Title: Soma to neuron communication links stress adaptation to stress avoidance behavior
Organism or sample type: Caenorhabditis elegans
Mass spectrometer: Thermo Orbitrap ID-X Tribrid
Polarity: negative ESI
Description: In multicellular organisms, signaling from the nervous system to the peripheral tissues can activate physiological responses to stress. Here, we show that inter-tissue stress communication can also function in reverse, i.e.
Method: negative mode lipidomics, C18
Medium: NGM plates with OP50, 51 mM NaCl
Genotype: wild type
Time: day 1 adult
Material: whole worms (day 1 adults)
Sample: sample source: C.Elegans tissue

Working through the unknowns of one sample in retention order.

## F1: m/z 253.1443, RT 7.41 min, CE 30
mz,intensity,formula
67.8092,15,
101.3404,15,
138.6129,17,
209.1544,100,C13H21O2-
Assignment: C14H21O4-; most likely C14H22O4 as [M-H]-. No structure assigned. This scan alone may not settle the call. The spectrum may be mixed.
Structure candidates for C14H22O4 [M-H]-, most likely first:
- C=C1C(=O)OC(CCCCCCCC)C1C(=O)O (0.23)
- 4-methyl-2-octyl-5-oxo-2H-furan-3-carboxylic acid, CCCCCCCCC1OC(=O)C(C)=C1C(=O)O (0.04)
- other (0.73)

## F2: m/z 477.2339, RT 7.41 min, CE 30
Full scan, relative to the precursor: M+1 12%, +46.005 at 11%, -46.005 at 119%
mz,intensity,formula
57.0344,31,C3H5O-
59.0140,100,C2H3O2-
97.0661,31,C6H9O-
113.0613,50,C6H9O2-
161.9468,22,
280.7665,23,
375.8597,23,
439.8487,26,
Assignment: Ion formula probably C22H37O11-.

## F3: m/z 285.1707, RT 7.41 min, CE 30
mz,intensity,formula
56.0664,23,
58.9492,23,
59.0138,100,C2H3O2-
87.0087,42,C3H3O3-
124.8861,24,
285.1715,34,C15H25O5- precursor
Assignment: Ion formula probably C15H25O5-. The spectrum may be mixed.

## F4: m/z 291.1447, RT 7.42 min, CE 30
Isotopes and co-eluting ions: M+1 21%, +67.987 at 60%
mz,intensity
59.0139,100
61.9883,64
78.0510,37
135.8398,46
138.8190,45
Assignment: Ion formula C13H23O7-; adduct and structure open. This ion alone may not settle the call. Much of the strong signal is not assigned to this ion.

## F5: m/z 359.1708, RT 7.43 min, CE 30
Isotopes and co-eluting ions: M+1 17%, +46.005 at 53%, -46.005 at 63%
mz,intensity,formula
50.1024,12,
53.4089,12,
57.0346,18,C3H5O-
59.0139,100,C2H3O2-
83.4772,12,
221.6899,12,
299.1463,15,
Assignment: Ion formula C17H27O8-; adduct and structure open.

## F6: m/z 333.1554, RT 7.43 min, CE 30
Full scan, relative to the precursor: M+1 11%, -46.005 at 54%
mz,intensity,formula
59.0138,100,C2H3O2-
61.0746,21,
87.0088,40,C3H3O3-
99.0451,30,C5H7O2-
134.1220,24,
205.0056,24,
211.1682,22,
Assignment: Ion formula probably C15H25O8-. This scan alone may not settle the call.

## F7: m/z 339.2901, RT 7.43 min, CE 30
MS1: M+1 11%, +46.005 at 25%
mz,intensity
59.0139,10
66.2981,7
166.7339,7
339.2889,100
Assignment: Ion formula probably C21H39O3-. This scan alone may not settle the call.

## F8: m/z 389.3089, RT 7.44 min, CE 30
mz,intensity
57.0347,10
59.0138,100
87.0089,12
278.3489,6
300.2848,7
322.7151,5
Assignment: Ranked ion formulas (unconfirmed): C22H45O3S- (80% of fragment height). The first would be C22H46O3S as [M-H]-. Assuming C22H45O3S-: fragments: 87.0089 C3H3O3-, 59.0138 C2H3O2-, 57.0347 C3H5O-. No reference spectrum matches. The spectrum may be mixed.
